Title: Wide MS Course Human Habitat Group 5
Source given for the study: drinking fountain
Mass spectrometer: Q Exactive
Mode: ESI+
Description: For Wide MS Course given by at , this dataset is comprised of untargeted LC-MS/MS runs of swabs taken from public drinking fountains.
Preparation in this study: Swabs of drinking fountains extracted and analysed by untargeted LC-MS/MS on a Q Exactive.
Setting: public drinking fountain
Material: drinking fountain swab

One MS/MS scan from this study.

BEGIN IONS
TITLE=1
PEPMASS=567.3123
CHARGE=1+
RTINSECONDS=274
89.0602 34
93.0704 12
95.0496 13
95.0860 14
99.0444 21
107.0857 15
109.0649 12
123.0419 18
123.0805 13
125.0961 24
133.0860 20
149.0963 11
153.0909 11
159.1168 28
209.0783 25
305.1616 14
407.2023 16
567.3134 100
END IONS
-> Small ions: 159.1168 C12H15+, 99.0444 C5H7O2+, 89.0602 C4H9O2+. Possible markers: 89.0602 (polyethylene glycol unit). No formula scored well. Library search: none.
